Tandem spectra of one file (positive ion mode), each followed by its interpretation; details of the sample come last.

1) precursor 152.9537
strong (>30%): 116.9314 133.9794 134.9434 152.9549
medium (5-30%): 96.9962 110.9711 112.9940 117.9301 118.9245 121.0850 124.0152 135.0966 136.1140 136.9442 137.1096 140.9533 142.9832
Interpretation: Likely inorganic or metal-containing ion. A better scan would help confirm this. Confidence 0.78. Elutes at 1.5 min.

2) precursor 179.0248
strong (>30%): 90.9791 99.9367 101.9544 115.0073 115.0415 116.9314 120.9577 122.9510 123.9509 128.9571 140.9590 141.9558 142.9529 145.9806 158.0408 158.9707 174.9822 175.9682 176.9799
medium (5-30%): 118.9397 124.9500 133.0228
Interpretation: Likely inorganic or metal-containing ion. Confidence 0.65. Elutes at 1.6 min.

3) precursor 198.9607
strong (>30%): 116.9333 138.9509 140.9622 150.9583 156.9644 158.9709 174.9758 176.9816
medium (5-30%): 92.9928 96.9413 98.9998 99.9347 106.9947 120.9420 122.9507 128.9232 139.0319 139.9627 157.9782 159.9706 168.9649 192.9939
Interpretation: Likely inorganic or metal-containing ion. Confidence 0.80. Elutes at 1.7 min.

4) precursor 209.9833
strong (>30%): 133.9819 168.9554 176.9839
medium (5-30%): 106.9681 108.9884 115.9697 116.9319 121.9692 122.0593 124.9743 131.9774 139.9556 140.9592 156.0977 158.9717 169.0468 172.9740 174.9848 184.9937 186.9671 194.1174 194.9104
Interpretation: Likely inorganic or metal-containing ion. Confidence 0.65. Elutes at 1.6 min.

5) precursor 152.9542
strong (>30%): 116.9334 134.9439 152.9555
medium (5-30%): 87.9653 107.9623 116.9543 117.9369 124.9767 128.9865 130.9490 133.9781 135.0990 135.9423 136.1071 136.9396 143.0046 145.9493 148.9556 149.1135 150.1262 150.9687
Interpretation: Likely inorganic or metal-containing ion. Confidence 0.65. Elutes at 1.7 min.

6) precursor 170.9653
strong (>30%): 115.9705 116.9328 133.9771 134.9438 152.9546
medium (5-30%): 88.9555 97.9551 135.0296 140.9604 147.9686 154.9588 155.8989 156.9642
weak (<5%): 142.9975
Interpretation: Likely inorganic or metal-containing ion. Confidence 0.80. Elutes at 1.5 min.

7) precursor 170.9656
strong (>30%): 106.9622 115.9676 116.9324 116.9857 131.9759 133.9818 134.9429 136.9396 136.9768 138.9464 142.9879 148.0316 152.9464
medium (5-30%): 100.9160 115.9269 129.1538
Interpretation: Likely inorganic or metal-containing ion. Confidence 0.65. Elutes at 1.5 min.

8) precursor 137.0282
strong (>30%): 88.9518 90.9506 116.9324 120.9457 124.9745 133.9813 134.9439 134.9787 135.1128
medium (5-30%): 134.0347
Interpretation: Likely inorganic or metal-containing ion. Confidence 0.65. Elutes at 1.5 min.

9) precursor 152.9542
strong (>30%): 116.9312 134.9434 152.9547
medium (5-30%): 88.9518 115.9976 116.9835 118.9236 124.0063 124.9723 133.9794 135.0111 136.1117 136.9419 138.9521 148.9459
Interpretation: Likely inorganic or metal-containing ion. Confidence 0.80. Elutes at 1.6 min.

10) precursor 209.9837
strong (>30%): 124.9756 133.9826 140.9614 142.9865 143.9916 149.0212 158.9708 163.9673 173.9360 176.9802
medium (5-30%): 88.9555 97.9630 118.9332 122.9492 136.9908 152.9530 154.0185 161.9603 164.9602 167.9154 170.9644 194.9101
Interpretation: Likely inorganic or metal-containing ion. Confidence 0.65. Elutes at 1.5 min.

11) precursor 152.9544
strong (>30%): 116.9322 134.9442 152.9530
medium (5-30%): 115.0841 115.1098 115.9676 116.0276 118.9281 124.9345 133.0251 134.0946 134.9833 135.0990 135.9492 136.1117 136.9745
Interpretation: Likely inorganic or metal-containing ion. Confidence 0.65. Elutes at 1.5 min.

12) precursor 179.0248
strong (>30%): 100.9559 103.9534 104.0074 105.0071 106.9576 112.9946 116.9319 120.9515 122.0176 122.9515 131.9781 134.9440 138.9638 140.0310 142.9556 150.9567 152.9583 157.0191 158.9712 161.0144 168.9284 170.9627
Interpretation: Likely inorganic or metal-containing ion. Confidence 0.65. Elutes at 1.6 min.

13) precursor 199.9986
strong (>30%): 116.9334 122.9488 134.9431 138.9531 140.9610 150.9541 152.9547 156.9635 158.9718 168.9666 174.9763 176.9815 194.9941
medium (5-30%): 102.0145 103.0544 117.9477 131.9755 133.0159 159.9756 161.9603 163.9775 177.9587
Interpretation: Likely inorganic or metal-containing ion. Confidence 0.65. Elutes at 1.7 min.

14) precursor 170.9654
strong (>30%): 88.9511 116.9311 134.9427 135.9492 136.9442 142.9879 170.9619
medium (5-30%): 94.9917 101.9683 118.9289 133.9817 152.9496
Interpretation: Likely inorganic or metal-containing ion. Confidence 0.65. Elutes at 1.6 min.

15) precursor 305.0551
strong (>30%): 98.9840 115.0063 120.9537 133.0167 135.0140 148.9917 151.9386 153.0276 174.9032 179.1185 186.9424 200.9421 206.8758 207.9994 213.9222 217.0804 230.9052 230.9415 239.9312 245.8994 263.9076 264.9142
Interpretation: Likely inorganic or metal-containing ion. Confidence 0.65. Elutes at 1.7 min.

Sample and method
Source: Homo sapiens
Instrument: maXis
Study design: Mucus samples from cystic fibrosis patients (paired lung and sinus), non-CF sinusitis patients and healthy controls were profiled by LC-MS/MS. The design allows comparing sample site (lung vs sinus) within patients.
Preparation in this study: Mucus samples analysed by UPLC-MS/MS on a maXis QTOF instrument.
Material: sinus mucus
Data set: CF sinusitis samples
